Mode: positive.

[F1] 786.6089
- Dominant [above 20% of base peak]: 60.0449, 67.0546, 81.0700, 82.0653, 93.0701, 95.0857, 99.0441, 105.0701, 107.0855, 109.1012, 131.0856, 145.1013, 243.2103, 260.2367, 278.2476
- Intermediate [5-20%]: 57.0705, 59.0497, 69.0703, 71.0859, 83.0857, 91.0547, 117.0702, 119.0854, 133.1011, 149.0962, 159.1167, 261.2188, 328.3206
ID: A weak lead: HexCer 38:2;O4, C44H83NO10, [M+H]+. RT 5.9 min.
Peak assignments: 328.3206 C20H42NO2+ | 278.2476 C18H32NO+ | 260.2367 C18H30N+ | 243.2103 C18H27+ | 159.1167 C12H15+ | 149.0962 C10H13O+ | 145.1013 C11H13+ | 133.1011 C10H13+ | 131.0856 C10H11+ | 119.0854 C9H11+ | 117.0702 C9H9+ | 109.1012 C8H13+ | 107.0855 C8H11+ | 105.0701 C8H9+ | 99.0441 C5H7O2+ | 95.0857 C7H11+ | 93.0701 C7H9+ | 91.0547 C7H7+ | 83.0857 C6H11+ | 82.0653 C5H8N+ | 81.0700 C6H9+ | 71.0859 C5H11+ | 69.0703 C5H9+ | 67.0546 C5H7+ | 60.0449 C2H6NO+ | 59.0497 C3H7O+ | 57.0705 C4H9+

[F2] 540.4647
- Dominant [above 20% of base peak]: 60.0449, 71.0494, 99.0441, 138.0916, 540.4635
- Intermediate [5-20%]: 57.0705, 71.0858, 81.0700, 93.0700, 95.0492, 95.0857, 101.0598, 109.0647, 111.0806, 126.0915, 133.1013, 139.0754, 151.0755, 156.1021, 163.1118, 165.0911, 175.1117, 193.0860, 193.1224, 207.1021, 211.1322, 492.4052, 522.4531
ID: Candidate ion formulas, none certain: C32H62NO5+ 0.85. The first would be C32H61NO5 as [M+H]+. Assuming C32H62NO5+: main product ions: 522.4531 C32H60NO4+, 492.4052 C30H54NO4+, 211.1322 C12H19O3+, 207.1021 C12H15O3+, 193.1224 C12H17O2+, 193.0860 C11H13O3+, 175.1117 C12H15O+, 165.0911 C10H13O2+, 163.1118 C11H15O+, 156.1021 C8H14NO2+, 151.0755 C9H11O2+, 139.0754 C8H11O2+, 138.0916 C8H12NO+, 133.1013 C10H13+, 126.0915 C7H12NO+, 111.0806 C7H11O+, 109.0647 C7H9O+, 101.0598 C5H9O2+, 99.0441 C5H7O2+, 95.0857 C7H11+, 95.0492 C6H7O+, 93.0700 C7H9+, 81.0700 C6H9+, 71.0858 C5H11+, 71.0494 C4H7O+, 60.0449 C2H6NO+, 57.0705 C4H9+. RT 5.9 min.

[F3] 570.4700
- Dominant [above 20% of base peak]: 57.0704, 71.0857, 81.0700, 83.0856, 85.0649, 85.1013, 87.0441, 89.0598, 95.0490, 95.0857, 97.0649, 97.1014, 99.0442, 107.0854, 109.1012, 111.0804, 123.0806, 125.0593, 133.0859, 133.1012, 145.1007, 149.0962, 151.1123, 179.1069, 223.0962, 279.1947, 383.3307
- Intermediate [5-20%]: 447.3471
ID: Ion formula probably C33H64NO6+. A better scan would help confirm this. RT 6.0 min.
Peak assignments: 279.1947 C17H27O3+ | 223.0962 C12H15O4+ | 179.1069 C11H15O2+ | 151.1123 C10H15O+ | 149.0962 C10H13O+ | 145.1007 C11H13+ | 133.1012 C10H13+ | 125.0593 C7H9O2+ | 111.0804 C7H11O+ | 109.1012 C8H13+ | 107.0854 C8H11+ | 99.0442 C5H7O2+ | 97.1014 C7H13+ | 97.0649 C6H9O+ | 95.0857 C7H11+ | 95.0490 C6H7O+ | 87.0441 C4H7O2+ | 85.1013 C6H13+ | 85.0649 C5H9O+ | 83.0856 C6H11+ | 81.0700 C6H9+ | 71.0857 C5H11+ | 57.0704 C4H9+

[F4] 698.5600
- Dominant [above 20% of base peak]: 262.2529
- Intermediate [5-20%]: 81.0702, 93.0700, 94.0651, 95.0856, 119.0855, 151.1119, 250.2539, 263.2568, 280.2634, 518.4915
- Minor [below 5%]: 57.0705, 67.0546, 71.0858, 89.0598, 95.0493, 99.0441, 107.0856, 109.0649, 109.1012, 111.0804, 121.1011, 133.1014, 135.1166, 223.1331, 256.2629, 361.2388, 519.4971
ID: A weak lead: HexCer 34:2;O2, C40H75NO8, [M+H]+. RT 6.0 min.
Peak assignments: 518.4915 C34H64NO2+ | 280.2634 C18H34NO+ | 262.2529 C18H32N+ | 250.2539 C17H32N+ | 223.1331 C13H19O3+ | 151.1119 C10H15O+ | 133.1014 C10H13+ | 119.0855 C9H11+ | 111.0804 C7H11O+ | 109.1012 C8H13+ | 109.0649 C7H9O+ | 99.0441 C5H7O2+ | 95.0856 C7H11+ | 94.0651 C6H8N+ | 93.0700 C7H9+ | 81.0702 C6H9+ | 57.0705 C4H9+

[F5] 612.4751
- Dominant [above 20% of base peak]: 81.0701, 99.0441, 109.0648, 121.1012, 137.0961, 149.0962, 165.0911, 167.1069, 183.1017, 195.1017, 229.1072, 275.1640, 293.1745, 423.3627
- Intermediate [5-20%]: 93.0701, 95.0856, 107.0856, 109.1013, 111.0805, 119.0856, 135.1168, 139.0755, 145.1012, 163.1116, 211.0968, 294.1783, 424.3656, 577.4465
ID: By mass alone: 145.1012 C11H13+, 135.1168 C10H15+, 119.0856 C9H11+, 109.1013 C8H13+, 107.0856 C8H11+, 95.0856 C7H11+, 93.0701 C7H9+, 81.0701 C6H9+. RT 5.9 min.

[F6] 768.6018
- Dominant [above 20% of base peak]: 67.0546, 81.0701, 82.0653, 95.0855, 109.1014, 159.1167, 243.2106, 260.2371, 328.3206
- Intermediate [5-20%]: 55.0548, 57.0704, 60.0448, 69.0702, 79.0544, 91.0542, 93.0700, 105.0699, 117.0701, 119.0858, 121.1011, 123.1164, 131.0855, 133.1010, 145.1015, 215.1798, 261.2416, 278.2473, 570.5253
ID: A weak lead: HexCer 38:3;O3, C44H81NO9, [M+H]+. RT 5.9 min.
Peak assignments: 570.5253 C38H68NO2+ | 328.3206 C20H42NO2+ | 278.2473 C18H32NO+ | 260.2371 C18H30N+ | 243.2106 C18H27+ | 215.1798 C16H23+ | 159.1167 C12H15+ | 145.1015 C11H13+ | 133.1010 C10H13+ | 131.0855 C10H11+ | 123.1164 C9H15+ | 119.0858 C9H11+ | 117.0701 C9H9+ | 109.1014 C8H13+ | 105.0699 C8H9+ | 95.0855 C7H11+ | 93.0700 C7H9+ | 91.0542 C7H7+ | 82.0653 C5H8N+ | 81.0701 C6H9+ | 79.0544 C6H7+ | 69.0702 C5H9+ | 67.0546 C5H7+ | 60.0448 C2H6NO+ | 57.0704 C4H9+ | 55.0548 C4H7+

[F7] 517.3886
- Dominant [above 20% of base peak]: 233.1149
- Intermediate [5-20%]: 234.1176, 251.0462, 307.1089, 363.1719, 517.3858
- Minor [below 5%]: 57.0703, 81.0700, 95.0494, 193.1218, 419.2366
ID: Ion formula probably C30H54NaO5+. This ion alone may not settle the call. RT 5.9 min.
Peak assignments: 517.3858 C30H54NaO5+ precursor | 233.1149 C12H18NaO3+ | 193.1218 C12H17O2+ | 57.0703 C4H9+

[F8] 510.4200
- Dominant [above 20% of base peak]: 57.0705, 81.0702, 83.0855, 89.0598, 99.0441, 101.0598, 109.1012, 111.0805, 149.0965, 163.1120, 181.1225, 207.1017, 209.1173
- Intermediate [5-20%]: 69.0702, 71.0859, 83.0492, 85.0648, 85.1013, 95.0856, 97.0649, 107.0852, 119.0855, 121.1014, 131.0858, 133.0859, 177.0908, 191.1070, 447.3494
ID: By mass alone: 131.0858 C10H11+, 119.0855 C9H11+, 109.1012 C8H13+, 107.0852 C8H11+, 95.0856 C7H11+, 89.0598 C4H9O2+, 85.1013 C6H13+, 83.0855 C6H11+, 81.0702 C6H9+, 71.0859 C5H11+, 69.0702 C5H9+, 57.0705 C4H9+. RT 6.0 min.

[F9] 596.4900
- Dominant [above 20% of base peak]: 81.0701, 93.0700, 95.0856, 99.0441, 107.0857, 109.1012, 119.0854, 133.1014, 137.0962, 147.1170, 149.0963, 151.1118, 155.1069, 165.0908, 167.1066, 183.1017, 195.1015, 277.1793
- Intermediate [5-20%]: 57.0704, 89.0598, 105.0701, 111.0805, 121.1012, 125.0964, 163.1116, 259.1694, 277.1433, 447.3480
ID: Ion C35H66NO6+, likely [M+NH4]+ of C35H62O6; structure open. A better scan would help confirm this. RT 5.9 min.
Peak assignments: 277.1793 C17H25O3+ | 277.1433 C16H21O4+ | 259.1694 C17H23O2+ | 195.1015 C11H15O3+ | 183.1017 C10H15O3+ | 167.1066 C10H15O2+ | 165.0908 C10H13O2+ | 163.1116 C11H15O+ | 155.1069 C9H15O2+ | 151.1118 C10H15O+ | 149.0963 C10H13O+ | 147.1170 C11H15+ | 137.0962 C9H13O+ | 133.1014 C10H13+ | 119.0854 C9H11+ | 111.0805 C7H11O+ | 109.1012 C8H13+ | 107.0857 C8H11+ | 105.0701 C8H9+ | 99.0441 C5H7O2+ | 95.0856 C7H11+ | 93.0700 C7H9+ | 81.0701 C6H9+ | 57.0704 C4H9+

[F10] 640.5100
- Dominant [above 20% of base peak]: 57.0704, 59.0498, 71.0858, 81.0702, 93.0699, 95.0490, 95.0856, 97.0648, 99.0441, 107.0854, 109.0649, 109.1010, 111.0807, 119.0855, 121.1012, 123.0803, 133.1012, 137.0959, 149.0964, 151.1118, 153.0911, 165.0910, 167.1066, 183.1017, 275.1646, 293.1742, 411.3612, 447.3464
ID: Candidate ion formulas, none certain: C37H70NO7+ 0.10. By mass alone: 133.1012 C10H13+, 119.0855 C9H11+, 109.1010 C8H13+, 107.0854 C8H11+, 95.0856 C7H11+, 93.0699 C7H9+, 81.0702 C6H9+, 71.0858 C5H11+, 59.0498 C3H7O+, 57.0704 C4H9+. RT 5.9 min.

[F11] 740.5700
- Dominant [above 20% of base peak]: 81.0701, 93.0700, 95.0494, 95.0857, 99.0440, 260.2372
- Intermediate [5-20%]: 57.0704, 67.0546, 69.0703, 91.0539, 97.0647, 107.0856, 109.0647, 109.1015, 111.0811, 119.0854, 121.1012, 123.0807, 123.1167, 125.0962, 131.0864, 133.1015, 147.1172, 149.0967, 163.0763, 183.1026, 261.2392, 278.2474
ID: A weak lead: HexCer 36:3;O3, C42H77NO9, [M+H]+. RT 5.9 min.
Peak assignments: 278.2474 C18H32NO+ | 260.2372 C18H30N+ | 183.1026 C10H15O3+ | 163.0763 C10H11O2+ | 149.0967 C10H13O+ | 147.1172 C11H15+ | 133.1015 C10H13+ | 131.0864 C10H11+ | 123.1167 C9H15+ | 119.0854 C9H11+ | 111.0811 C7H11O+ | 109.1015 C8H13+ | 109.0647 C7H9O+ | 107.0856 C8H11+ | 99.0440 C5H7O2+ | 97.0647 C6H9O+ | 95.0857 C7H11+ | 95.0494 C6H7O+ | 93.0700 C7H9+ | 91.0539 C7H7+ | 81.0701 C6H9+ | 69.0703 C5H9+ | 67.0546 C5H7+ | 57.0704 C4H9+

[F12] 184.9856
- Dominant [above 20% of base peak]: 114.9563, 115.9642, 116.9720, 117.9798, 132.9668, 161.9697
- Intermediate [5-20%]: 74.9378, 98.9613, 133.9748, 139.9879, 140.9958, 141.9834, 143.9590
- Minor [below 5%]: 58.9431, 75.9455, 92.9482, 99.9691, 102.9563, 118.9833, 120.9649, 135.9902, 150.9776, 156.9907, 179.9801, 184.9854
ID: Likely inorganic or metal-containing ion. RT 5.8 min.

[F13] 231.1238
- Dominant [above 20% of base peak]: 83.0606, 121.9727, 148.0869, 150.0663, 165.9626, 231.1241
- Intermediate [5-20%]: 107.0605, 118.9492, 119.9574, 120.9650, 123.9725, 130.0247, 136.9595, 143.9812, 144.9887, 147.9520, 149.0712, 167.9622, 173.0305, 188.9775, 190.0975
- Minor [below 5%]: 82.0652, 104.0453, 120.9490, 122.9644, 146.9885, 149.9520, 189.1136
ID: The ion is C12H15N4O+. A better scan would help confirm this. RT 6.0 min.

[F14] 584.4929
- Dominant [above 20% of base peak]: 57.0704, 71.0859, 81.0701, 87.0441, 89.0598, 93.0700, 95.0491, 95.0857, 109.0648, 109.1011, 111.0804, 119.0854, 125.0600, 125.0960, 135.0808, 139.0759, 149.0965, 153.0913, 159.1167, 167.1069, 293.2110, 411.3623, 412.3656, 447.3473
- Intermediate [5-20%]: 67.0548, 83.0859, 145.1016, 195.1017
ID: By mass alone: 159.1167 C12H15+, 145.1016 C11H13+, 119.0854 C9H11+, 109.1011 C8H13+, 95.0857 C7H11+, 93.0700 C7H9+, 89.0598 C4H9O2+, 87.0441 C4H7O2+, 83.0859 C6H11+, 81.0701 C6H9+, 71.0859 C5H11+, 67.0548 C5H7+, 57.0704 C4H9+. RT 6.0 min.

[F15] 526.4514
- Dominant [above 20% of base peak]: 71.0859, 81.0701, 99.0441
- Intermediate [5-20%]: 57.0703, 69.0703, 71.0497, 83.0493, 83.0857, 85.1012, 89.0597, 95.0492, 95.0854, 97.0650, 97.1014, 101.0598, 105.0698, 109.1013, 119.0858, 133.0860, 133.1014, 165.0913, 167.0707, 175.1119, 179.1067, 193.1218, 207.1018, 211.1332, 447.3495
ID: By mass alone: 133.1014 C10H13+, 119.0858 C9H11+, 109.1013 C8H13+, 105.0698 C8H9+, 97.1014 C7H13+, 95.0854 C7H11+, 89.0597 C4H9O2+, 85.1012 C6H13+, 83.0857 C6H11+, 81.0701 C6H9+, 71.0859 C5H11+, 69.0703 C5H9+, 57.0703 C4H9+. RT 5.9 min.

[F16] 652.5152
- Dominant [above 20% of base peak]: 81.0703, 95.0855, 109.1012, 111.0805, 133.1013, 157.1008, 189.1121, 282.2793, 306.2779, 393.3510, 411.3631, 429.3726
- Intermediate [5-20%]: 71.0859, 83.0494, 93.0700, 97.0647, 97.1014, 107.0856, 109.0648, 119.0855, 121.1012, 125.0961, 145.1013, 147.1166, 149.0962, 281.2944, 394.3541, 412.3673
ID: Ion formula probably C38H70NO7+. A better scan would help confirm this. RT 5.9 min.
Peak assignments: 429.3726 C29H49O2+ | 306.2779 C20H36NO+ | 282.2793 C18H36NO+ | 189.1121 C9H17O4+ | 157.1008 C12H13+ | 149.0962 C10H13O+ | 147.1166 C11H15+ | 145.1013 C11H13+ | 133.1013 C10H13+ | 119.0855 C9H11+ | 111.0805 C7H11O+ | 109.1012 C8H13+ | 109.0648 C7H9O+ | 107.0856 C8H11+ | 97.1014 C7H13+ | 97.0647 C6H9O+ | 95.0855 C7H11+ | 93.0700 C7H9+ | 83.0494 C5H7O+ | 81.0703 C6H9+ | 71.0859 C5H11+

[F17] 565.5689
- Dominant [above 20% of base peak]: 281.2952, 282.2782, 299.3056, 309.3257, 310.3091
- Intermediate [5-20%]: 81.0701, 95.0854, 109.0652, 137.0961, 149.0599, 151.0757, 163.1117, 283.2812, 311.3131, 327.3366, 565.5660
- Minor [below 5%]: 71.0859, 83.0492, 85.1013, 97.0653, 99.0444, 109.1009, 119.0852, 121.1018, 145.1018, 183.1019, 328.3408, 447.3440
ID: Likely N-[2-(hexadecanoylamino)ethyl]octadecanamide, CCCCCCCCCCCCCCCCCC(=O)NCCNC(=O)CCCCCCCCCCCCCCC or a close isomer (C36H72N2O2, [M+H]+). RT 6.0 min.
Peak assignments: 565.5660 C36H73N2O2+ precursor | 327.3366 C20H43N2O+ | 310.3091 C20H40NO+ | 309.3257 C20H41N2+ | 299.3056 C18H39N2O+ | 282.2782 C18H36NO+ | 281.2952 C18H37N2+ | 163.1117 C11H15O+ | 151.0757 C9H11O2+ | 137.0961 C9H13O+ | 109.1009 C8H13+ | 109.0652 C7H9O+ | 99.0444 C5H7O2+ | 95.0854 C7H11+ | 81.0701 C6H9+
Structure candidates for C36H72N2O2 [M+H]+, most likely first: N-[2-(hexadecanoylamino)ethyl]octadecanamide, CCCCCCCCCCCCCCCCCC(=O)NCCNC(=O)CCCCCCCCCCCCCCC 0.71 | none of these 0.29

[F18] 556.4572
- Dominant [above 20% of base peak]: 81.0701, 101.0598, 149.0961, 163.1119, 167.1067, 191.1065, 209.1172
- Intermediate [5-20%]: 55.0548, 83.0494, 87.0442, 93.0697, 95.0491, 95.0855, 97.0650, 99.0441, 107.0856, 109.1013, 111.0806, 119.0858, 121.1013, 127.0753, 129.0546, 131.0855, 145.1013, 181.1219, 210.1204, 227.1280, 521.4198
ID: Ion C32H62NO6+, likely [M+NH4]+ of C32H58O6; structure open. RT 5.9 min.
Peak assignments: 521.4198 C32H57O5+ (H2O + NH3 lost) | 227.1280 C12H19O4+ | 209.1172 C12H17O3+ | 191.1065 C12H15O2+ | 181.1219 C11H17O2+ | 167.1067 C10H15O2+ | 163.1119 C11H15O+ | 149.0961 C10H13O+ | 145.1013 C11H13+ | 131.0855 C10H11+ | 129.0546 C6H9O3+ | 127.0753 C7H11O2+ | 119.0858 C9H11+ | 111.0806 C7H11O+ | 109.1013 C8H13+ | 107.0856 C8H11+ | 101.0598 C5H9O2+ | 99.0441 C5H7O2+ | 97.0650 C6H9O+ | 95.0855 C7H11+ | 95.0491 C6H7O+ | 93.0697 C7H9+ | 87.0442 C4H7O2+ | 83.0494 C5H7O+ | 81.0701 C6H9+ | 55.0548 C4H7+

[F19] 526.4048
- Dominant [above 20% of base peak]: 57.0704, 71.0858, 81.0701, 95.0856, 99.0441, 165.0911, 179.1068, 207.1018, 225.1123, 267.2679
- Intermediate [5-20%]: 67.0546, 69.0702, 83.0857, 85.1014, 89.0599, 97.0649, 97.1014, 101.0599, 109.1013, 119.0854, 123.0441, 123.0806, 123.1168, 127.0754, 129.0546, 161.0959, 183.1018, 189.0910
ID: By mass alone: 123.1168 C9H15+, 119.0854 C9H11+, 109.1013 C8H13+, 97.1014 C7H13+, 95.0856 C7H11+, 89.0599 C4H9O2+, 85.1014 C6H13+, 83.0857 C6H11+, 81.0701 C6H9+, 71.0858 C5H11+, 69.0702 C5H9+, 67.0546 C5H7+, 57.0704 C4H9+. RT 6.0 min.

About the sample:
Organism: Homo sapiens
Instrument: Q Exactive
Sample: material: arm skin swab; time: day 5; method: C18 reverse phase, positive ESI, Q Exactive; extract: ethanol-water (9:1)
